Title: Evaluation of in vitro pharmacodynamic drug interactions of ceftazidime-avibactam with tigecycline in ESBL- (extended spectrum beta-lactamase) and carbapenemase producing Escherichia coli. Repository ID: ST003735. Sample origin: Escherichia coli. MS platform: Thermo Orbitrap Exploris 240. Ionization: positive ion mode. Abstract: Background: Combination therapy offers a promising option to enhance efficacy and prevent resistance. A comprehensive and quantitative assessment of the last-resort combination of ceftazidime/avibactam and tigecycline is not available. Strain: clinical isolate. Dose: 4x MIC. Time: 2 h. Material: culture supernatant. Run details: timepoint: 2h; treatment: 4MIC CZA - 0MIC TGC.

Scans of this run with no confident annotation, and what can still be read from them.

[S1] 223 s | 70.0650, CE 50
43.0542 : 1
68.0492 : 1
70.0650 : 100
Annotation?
Precursor loses HCN to 43.0542. The ion is C4H8N+.

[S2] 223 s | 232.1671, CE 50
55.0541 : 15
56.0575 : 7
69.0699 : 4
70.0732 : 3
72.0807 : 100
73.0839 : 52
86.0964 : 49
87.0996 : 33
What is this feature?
Fragments with one fitting formula: 86.0964 C5H12N+, 72.0807 C4H10N+, 55.0541 C4H7+. Formula: undetermined. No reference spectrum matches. The spectrum may be mixed.

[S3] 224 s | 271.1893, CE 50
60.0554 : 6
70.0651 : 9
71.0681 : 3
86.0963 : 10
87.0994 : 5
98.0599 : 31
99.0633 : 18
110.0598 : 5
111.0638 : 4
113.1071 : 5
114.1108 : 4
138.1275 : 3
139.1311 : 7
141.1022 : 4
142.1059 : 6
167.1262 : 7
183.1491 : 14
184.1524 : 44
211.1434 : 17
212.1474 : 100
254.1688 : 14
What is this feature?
Fragments with one fitting formula: 113.1071 C6H13N2+, 86.0963 C5H12N+, 70.0651 C4H8N+. Formula: undetermined. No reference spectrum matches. The spectrum may be mixed.

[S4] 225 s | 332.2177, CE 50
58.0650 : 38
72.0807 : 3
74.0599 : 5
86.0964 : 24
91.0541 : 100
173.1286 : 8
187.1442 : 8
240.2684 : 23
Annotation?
Ion C15H30N3O5+, likely [M+H]+ of C15H29N3O5; structure open. This scan alone may not settle the call. The spectrum may be mixed.
Ranked candidates for C15H29N3O5 [M+H]+: Ile-Thr-Val, CCC(C)C(N)C(=O)NC(C(=O)NC(C(=O)O)C(C)C)C(C)O, p=0.45 | Leu-Thr-Val, CC(C)CC(N)C(=O)NC(C(=O)NC(C(=O)O)C(C)C)C(C)O, p=0.07 | other, p=0.48

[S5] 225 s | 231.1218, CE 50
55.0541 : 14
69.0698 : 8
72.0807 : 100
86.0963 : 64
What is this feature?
Fragments with one fitting formula: 86.0963 C5H12N+, 72.0807 C4H10N+, 69.0698 C5H9+, 55.0541 C4H7+. Ranked ion formulas (unconfirmed): C10H16N4NaO+ (score 0.26, explains 95%). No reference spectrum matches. The spectrum may be mixed.

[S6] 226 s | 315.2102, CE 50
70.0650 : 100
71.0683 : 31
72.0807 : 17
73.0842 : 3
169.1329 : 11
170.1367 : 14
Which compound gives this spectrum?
Tentatively Pro-Val-Val, CC(C)C(NC(=O)C(NC(=O)C1CCCN1)C(C)C)C(=O)O or a related isomer (C15H27N3O4, [M+H]+). The selected precursor is its M+1 isotope peak.

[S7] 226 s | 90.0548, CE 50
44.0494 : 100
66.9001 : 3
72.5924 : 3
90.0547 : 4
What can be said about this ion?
Precursor loses CH2O2 to 44.0494. Ion C3H8NO2+, likely [M+H]+ of C3H7NO2; structure open. This scan alone may not settle the call.
Ranked candidates for C3H7NO2 [M+H]+: Alanine, CC(N)C(=O)O, p=0.20 | other, p=0.80

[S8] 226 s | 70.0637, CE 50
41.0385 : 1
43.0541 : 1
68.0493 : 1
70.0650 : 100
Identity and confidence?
Peaks explained: 43.0541 C3H7+, 41.0385 C3H5+. Tentative composition C4H8N+.

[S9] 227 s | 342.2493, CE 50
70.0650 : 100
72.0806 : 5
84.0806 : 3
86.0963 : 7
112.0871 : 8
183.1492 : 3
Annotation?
Fragments with one fitting formula: 112.0871 C5H10N3+, 86.0963 C5H12N+, 72.0806 C4H10N+, 70.0650 C4H8N+. Ranked ion formulas (unconfirmed): C16H32N5O3+ (score 0.67, explains 95%). The first would be C16H31N5O3 as [M+H]+. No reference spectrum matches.

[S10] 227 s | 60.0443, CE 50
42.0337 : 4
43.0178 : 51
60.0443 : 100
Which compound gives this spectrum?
Precursor loses NH3 to 43.0178. Fragment formulas: 43.0178 C2H3O+, 42.0337 C2H4N+. The ion is C2H6NO+. Class: Carboximidic acids and derivatives.

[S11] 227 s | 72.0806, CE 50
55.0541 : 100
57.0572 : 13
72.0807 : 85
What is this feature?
Precursor loses NH3 to 55.0541. The ion is C4H10N+. Possibly formed in the source.

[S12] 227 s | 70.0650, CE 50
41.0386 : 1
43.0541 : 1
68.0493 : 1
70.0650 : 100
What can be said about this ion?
Precursor loses HCN to 43.0541. Main product ions: 43.0541 C3H7+, 41.0386 C3H5+. The ion is C4H8N+.

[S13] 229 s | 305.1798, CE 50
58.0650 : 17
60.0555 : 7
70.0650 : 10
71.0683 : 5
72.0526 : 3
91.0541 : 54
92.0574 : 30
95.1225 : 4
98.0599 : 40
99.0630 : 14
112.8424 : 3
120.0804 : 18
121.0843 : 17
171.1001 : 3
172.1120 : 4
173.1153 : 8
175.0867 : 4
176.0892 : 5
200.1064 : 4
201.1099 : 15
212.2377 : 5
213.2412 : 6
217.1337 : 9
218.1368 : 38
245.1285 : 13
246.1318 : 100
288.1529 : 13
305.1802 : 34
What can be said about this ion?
Precursor loses NH3 to 288.1529. The ion is C15H22N5O2+. Class: Carboxylic acids and derivatives. The selected precursor is its M+1 isotope peak.

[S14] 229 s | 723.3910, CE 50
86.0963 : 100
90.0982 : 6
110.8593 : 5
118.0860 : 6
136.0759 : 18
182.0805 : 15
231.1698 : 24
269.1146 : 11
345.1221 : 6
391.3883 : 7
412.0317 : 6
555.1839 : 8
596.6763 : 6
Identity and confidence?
Fragments with one fitting formula: 136.0759 C8H10NO+, 118.0860 C5H12NO2+, 86.0963 C5H12N+. Formula: undetermined. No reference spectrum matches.

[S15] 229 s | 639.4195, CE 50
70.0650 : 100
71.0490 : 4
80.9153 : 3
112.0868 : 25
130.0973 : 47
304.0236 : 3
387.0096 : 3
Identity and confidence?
Fragments with one fitting formula: 130.0973 C5H12N3O+, 112.0868 C5H10N3+, 70.0650 C4H8N+. Formula: undetermined. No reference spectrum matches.

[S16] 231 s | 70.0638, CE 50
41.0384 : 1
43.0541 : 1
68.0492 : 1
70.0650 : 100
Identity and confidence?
Precursor loses HCN to 43.0541. Tentative composition C4H8N+.
